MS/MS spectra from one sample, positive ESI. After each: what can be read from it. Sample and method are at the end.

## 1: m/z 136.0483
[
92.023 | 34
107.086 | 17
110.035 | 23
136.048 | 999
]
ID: C4H7N3NaO+; most likely C4H7N3O as [M+Na]+. No structure assigned. RT = 103 s

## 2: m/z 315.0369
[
60.082 | 14
85.029 | 146 C4H5O2+
97.005 | 23
118.987 | 70 CH5NaO3P+
140.144 | 13
189.029 | 26 C5H11NaO4P+
219.039 | 70 C6H13NaO5P+ (CH5O3P lost)
237.049 | 12
283.011 | 149
315.037 | 999 precursor
]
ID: C7H18NaO8P2+; most likely C7H18O8P2 as [M+Na]+. No structure assigned. RT = 103 s

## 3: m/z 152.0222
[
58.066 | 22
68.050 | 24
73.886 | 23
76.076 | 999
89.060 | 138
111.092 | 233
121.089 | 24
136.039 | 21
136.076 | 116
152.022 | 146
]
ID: Best ion formula, uncertain: C4H7KN3O+. This ion alone may not settle the call. Some main peaks are unassigned, so the spectrum may be mixed. RT = 103 s

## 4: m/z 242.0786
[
58.066 | 76 C3H8N+
86.097 | 172 C5H12N+
98.976 | 59
116.986 | 39
150.066 | 63
181.026 | 56 C5H10O5P+ (C2H7NO lost)
182.092 | 94
184.073 | 999 C5H15NO4P+ (C2H2O2 lost)
210.088 | 38
242.079 | 251 precursor
]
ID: Best ion formula, uncertain: C7H17NO6P+. This scan alone may not settle the call. RT = 103 s.
Possible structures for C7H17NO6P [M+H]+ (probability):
  C[N+](C)(C)CCOP(=O)(O)OCC(=O)O: 24%
  something else: 76%

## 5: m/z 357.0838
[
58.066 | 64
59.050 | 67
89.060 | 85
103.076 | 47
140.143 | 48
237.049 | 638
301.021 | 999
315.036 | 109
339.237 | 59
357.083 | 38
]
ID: Precursor loses C4H8 to 301.021. By mass alone: 89.060 C4H9O2+, 58.066 C3H8N+. No formula scored well. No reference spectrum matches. RT = 103 s

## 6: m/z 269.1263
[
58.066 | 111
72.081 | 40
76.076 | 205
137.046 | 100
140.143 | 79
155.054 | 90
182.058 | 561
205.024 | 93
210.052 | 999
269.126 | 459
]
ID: Ion formula C14H18N2NaO2+; adduct and structure open. This ion alone may not settle the call. RT = 104 s

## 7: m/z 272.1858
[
58.066 | 945 C3H8N+
81.071 | 91 C6H9+
84.081 | 79 C5H10N+
123.117 | 213 C9H15+
136.048 | 68
140.143 | 152 C9H18N+
150.066 | 108
194.056 | 79
226.082 | 182
272.185 | 999 precursor
]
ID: C14H26NO4+; most likely C14H25NO4 as [M+H]+. No structure assigned. Class: Fatty Acyls. RT = 104 s.
Possible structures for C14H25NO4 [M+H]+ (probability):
  CC1(C)CC(OC(=O)CCCC(=O)O)CC(C)(C)N1: 44%
  COC(=O)CCC(=O)OC1CC(C)(C)NC(C)(C)C1: 16%
  CC(CC(=O)OC1CC(C)(C)NC(C)(C)C1)C(=O)O: 6%
  something else: 34%

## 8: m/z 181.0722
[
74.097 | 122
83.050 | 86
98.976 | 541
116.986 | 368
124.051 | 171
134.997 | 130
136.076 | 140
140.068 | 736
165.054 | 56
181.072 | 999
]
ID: Ion formula C7H9N4O2+; adduct and structure open. RT = 104 s

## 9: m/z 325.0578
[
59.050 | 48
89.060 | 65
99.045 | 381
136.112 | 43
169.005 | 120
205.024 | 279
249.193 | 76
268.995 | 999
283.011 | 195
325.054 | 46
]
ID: Precursor loses C3H6 to 283.011, C4H8 to 268.995. By mass alone: 99.045 C5H7O2+, 89.060 C4H9O2+. No formula scored well. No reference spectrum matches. RT = 105 s

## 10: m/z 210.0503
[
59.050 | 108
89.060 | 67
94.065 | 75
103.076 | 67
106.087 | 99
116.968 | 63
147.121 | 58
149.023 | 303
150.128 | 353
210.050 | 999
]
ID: By mass alone: 89.060 C4H9O2+. Possible markers: 89.060 (polyethylene glycol unit). No formula scored well. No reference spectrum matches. RT = 105 s

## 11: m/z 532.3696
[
59.050 | 373 C3H7O+
87.044 | 149 C4H7O2+
89.060 | 999 C4H9O2+
103.039 | 105 C4H7O3+
103.076 | 187 C5H11O2+
133.086 | 377 C6H13O3+
147.102 | 126 C7H15O3+
177.113 | 122 C8H17O4+
515.348 | 167
532.373 | 101 precursor
]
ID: C24H54NO11+; most likely C24H50O11 as [M+NH4]+. No structure assigned. Class: Organooxygen compounds. RT = 106 s.
Possible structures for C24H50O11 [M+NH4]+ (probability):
  COCCOCCOCCOCCOCCOCCOCCOCCOCCOCCOC(C)C: 17%
  something else: 83%

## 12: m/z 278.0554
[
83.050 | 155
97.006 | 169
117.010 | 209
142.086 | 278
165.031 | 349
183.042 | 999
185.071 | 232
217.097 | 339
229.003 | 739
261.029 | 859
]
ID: Best ion formula, uncertain: C6H18NO7P2+. RT = 107 s

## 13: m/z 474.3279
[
58.066 | 160
59.050 | 267 C3H7O+
87.045 | 167 C4H7O2+
89.060 | 999 C4H9O2+
103.076 | 164 C5H11O2+
133.086 | 459 C6H13O3+
147.102 | 125 C7H15O3+
177.112 | 107 C8H17O4+
300.277 | 181
457.302 | 311 C21H45O10+ (NH3 lost)
]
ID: C21H48NO10+; most likely C21H44O10 as [M+NH4]+. No structure assigned. Class: Organooxygen compounds. RT = 107 s

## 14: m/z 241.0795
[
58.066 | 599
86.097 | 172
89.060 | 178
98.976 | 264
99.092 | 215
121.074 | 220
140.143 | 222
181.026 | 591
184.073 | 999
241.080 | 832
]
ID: By mass alone: 99.092 C5H11N2+, 89.060 C4H9O2+, 86.097 C5H12N+. Possible markers: 89.060 (polyethylene glycol unit). No formula scored well. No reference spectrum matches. RT = 107 s

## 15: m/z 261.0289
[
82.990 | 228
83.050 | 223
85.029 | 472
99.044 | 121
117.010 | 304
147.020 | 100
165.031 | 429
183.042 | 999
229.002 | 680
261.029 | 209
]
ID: Probably not a sample metabolite as such: calcium adduct ion, CaC8H13O7+. RT = 109 s

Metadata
Sample origin: Homo sapiens
Acquired on: Q-Exactive MS
Study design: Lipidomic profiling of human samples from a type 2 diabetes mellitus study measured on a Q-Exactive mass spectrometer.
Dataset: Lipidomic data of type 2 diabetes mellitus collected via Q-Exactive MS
